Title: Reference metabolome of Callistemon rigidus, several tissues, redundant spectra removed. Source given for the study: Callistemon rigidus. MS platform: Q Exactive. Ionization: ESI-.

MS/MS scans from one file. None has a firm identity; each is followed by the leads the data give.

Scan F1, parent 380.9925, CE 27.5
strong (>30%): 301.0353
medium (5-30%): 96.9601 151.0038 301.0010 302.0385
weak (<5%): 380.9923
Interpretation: [M-H]- of C15H10O10S; a weak lead is quercetin 3'-sulfate, O=c1c(O)c(-c2ccc(O)c(OS(=O)(=O)O)c2)oc2cc(O)cc(O)c12 or something close to it. Class: Flavonoids.
Peaks:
- 96.9601 = HO4S-
- 301.0353 = C15H9O7- (SO3 lost)
- 380.9923 = C15H9O10S- (precursor)
Chance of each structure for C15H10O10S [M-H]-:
- Quercetin 3-O-sulfate, O=c1c(OS(=O)(=O)O)c(-c2ccc(O)c(O)c2)oc2cc(O)cc(O)c12: 30%
- quercetin 3'-sulfate, O=c1c(O)c(-c2ccc(O)c(OS(=O)(=O)O)c2)oc2cc(O)cc(O)c12: 19%
- O=c1c(O)c(-c2ccc(OS(=O)(=O)O)c(O)c2)oc2cc(O)cc(O)c12: 11%
- other: 40%

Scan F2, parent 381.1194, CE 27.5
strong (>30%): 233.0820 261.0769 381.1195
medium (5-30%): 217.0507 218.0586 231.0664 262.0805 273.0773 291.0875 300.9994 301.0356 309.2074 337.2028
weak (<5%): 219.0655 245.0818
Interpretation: [M-H]- of C18H22O9; a weak lead is CC(C)c1cc(=O)c2c(O)cc(O)c(C3OC(CO)C(O)C(O)C3O)c2o1 or something close to it. Class: Organooxygen compounds.
Peaks:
- 217.0507 = C12H9O4-
- 218.0586 = C12H10O4-•
- 231.0664 = C13H11O4-
- 233.0820 = C13H13O4-
- 245.0818 = C14H13O4-
- 261.0769 = C14H13O5-
- 273.0773 = C15H13O5-
- 291.0875 = C15H15O6- (C3H6O3 lost)
- 301.0356 = C15H9O7- (C3H12O2 lost)
- 381.1195 = C18H21O9- (precursor)
Chance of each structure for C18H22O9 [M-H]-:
- CC(C)c1cc(=O)c2c(O)cc(O)c(C3OC(CO)C(O)C(O)C3O)c2o1: 31%
- CC(C)c1cc(=O)c2c(O)c(C3OC(CO)C(O)C(O)C3O)c(O)cc2o1: 3%
- other: 66%

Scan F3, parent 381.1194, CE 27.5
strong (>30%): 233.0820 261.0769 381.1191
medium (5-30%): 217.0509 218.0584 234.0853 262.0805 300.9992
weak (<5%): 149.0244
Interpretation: [M-H]- of C18H22O9; a weak lead is CC(C)c1cc(=O)c2c(O)cc(O)c(C3OC(CO)C(O)C(O)C3O)c2o1 or something close to it. Class: Organooxygen compounds.
Peaks:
- 149.0244 = C8H5O3-
- 217.0509 = C12H9O4-
- 218.0584 = C12H10O4-•
- 233.0820 = C13H13O4-
- 261.0769 = C14H13O5-
- 381.1191 = C18H21O9- (precursor)
Chance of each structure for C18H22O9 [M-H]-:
- CC(C)c1cc(=O)c2c(O)cc(O)c(C3OC(CO)C(O)C(O)C3O)c2o1: 31%
- CC(C)c1cc(=O)c2c(O)c(C3OC(CO)C(O)C(O)C3O)c(O)cc2o1: 3%
- other: 66%

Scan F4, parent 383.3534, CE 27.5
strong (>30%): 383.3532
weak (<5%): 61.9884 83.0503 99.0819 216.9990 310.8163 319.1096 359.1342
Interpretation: Ion formula probably C24H47O3-.

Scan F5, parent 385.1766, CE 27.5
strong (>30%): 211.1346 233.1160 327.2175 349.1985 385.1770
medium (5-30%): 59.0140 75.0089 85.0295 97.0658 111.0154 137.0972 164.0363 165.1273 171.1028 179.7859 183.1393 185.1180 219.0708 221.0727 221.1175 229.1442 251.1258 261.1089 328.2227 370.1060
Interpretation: By mass alone: 171.1028 C9H15O3-, 137.0972 C9H13O-, 97.0658 C6H9O-, 85.0295 C4H5O2-, 75.0089 C2H3O3-, 59.0140 C2H3O2-. Formula: undetermined. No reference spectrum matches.

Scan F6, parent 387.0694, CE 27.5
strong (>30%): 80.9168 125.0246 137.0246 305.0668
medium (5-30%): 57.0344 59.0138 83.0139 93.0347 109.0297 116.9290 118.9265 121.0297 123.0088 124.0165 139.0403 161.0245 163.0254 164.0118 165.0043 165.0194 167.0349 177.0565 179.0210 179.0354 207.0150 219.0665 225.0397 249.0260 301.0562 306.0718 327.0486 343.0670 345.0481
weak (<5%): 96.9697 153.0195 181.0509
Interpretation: Losses from the precursor: C2H4O2 to 327.0486. By mass alone: 139.0403 C7H7O3-, 125.0246 C6H5O3-, 109.0297 C6H5O2-, 93.0347 C6H5O-, 83.0139 C4H3O2-, 59.0138 C2H3O2-, 57.0344 C3H5O-. Formula: undetermined. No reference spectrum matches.

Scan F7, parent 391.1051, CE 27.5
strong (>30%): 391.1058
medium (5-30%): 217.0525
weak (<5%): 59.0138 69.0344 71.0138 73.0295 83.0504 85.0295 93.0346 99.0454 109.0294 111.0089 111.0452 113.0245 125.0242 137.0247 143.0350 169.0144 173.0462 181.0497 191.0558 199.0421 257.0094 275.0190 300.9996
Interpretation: By mass alone: 143.0350 C6H7O4-, 125.0242 C6H5O3-, 113.0245 C5H5O3-, 111.0452 C6H7O2-, 111.0089 C5H3O3-, 109.0294 C6H5O2-, 99.0454 C5H7O2-, 93.0346 C6H5O-, 85.0295 C4H5O2-, 83.0504 C5H7O-, 73.0295 C3H5O2-, 71.0138 C3H3O2-, 69.0344 C4H5O-, 59.0138 C2H3O2-. Formula: undetermined. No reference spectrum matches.

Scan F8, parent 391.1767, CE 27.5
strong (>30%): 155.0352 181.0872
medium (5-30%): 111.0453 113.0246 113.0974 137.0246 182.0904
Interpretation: Ion formula probably C21H27O7-.
Peaks:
- 111.0453 = C6H7O2-
- 113.0246 = C5H5O3-
- 113.0974 = C7H13O-
- 137.0246 = C7H5O3-
- 155.0352 = C7H7O4-
- 181.0872 = C10H13O3-

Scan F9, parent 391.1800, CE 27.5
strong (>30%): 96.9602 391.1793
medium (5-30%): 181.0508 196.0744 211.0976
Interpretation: Tentative formulas, best first: C18H31O7S-, score 0.11. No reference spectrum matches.

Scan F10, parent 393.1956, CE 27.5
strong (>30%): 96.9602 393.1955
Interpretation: Ion formula probably C18H33O7S-.
Peaks:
- 96.9602 = HO4S-
- 393.1955 = C18H33O7S- (precursor)

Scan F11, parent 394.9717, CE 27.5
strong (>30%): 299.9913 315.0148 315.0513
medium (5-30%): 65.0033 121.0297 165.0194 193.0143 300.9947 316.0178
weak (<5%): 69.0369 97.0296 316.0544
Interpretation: [M-H]- of C15H8O11S; a weak lead is COc1c(O)cc2c(=O)oc3c(O)c(OS(=O)(=O)O)cc4c(=O)oc1c2c34 or something close to it.
Peaks:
- 65.0033 = C4HO-
Chance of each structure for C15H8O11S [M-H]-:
- COc1c(O)cc2c(=O)oc3c(O)c(OS(=O)(=O)O)cc4c(=O)oc1c2c34: 4%
- COc1cc(=O)c2oc(O)c3c(O)cc(=O)c4oc(OS(=O)(=O)O)c1c2c34: 4%
- COc1cc2c(=O)oc3c(O)c(OS(=O)(=O)O)cc4c(=O)oc(c1O)c2c34 (in silico): 4%
- other: 88%

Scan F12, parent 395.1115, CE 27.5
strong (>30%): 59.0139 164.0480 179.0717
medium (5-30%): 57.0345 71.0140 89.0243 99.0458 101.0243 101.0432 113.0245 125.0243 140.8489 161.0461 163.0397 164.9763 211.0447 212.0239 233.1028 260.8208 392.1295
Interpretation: By mass alone: 161.0461 C6H9O5-, 125.0243 C6H5O3-, 113.0245 C5H5O3-, 101.0243 C4H5O3-, 99.0458 C5H7O2-, 89.0243 C3H5O3-, 71.0140 C3H3O2-, 59.0139 C2H3O2-, 57.0345 C3H5O-. Formula: undetermined. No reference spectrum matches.

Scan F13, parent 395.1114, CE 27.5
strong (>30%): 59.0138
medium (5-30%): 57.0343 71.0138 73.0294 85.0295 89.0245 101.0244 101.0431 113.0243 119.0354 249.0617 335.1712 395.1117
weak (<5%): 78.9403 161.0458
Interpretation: By mass alone: 119.0354 C4H7O4-, 113.0243 C5H5O3-, 101.0244 C4H5O3-, 89.0245 C3H5O3-, 85.0295 C4H5O2-, 73.0294 C3H5O2-, 71.0138 C3H3O2-, 59.0138 C2H3O2-, 57.0343 C3H5O-. Tentative formulas, best first: C16H24ClO9-, score 0.10. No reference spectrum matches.

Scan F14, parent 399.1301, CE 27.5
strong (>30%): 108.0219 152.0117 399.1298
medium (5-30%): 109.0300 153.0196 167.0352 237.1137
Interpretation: [M-H]- of C18H24O10; a weak lead is CC(C)CC(=O)OCC1OC(Oc2cc(C(=O)O)ccc2O)C(O)C(O)C1O or something close to it.
Peaks:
- 108.0219 = C6H4O2-•
- 109.0300 = C6H5O2-
- 152.0117 = C7H4O4-•
- 153.0196 = C7H5O4-
- 167.0352 = C8H7O4-
- 237.1137 = C13H17O4-
- 399.1298 = C18H23O10- (precursor)
Chance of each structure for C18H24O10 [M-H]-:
- CC(C)CC(=O)OCC1OC(Oc2cc(C(=O)O)ccc2O)C(O)C(O)C1O: 21%
- other: 79%

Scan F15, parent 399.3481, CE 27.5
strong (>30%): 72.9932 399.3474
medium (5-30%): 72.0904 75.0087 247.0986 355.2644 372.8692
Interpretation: Ion formula probably C24H47O4-.
Peaks:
- 72.9932 = C2HO3-
- 75.0087 = C2H3O3-
- 399.3474 = C24H47O4- (precursor)
Chance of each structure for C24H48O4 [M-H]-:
- 2-(2-hydroxydocosoxy)acetic acid, CCCCCCCCCCCCCCCCCCCCC(O)COCC(=O)O: 11%
- other: 89%

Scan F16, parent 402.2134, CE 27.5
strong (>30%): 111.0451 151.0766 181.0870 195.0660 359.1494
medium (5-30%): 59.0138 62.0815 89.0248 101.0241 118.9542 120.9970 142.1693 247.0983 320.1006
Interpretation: By mass alone: 111.0451 C6H7O2-, 101.0241 C4H5O3-, 89.0248 C3H5O3-, 59.0138 C2H3O2-. Formula: undetermined. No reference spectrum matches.
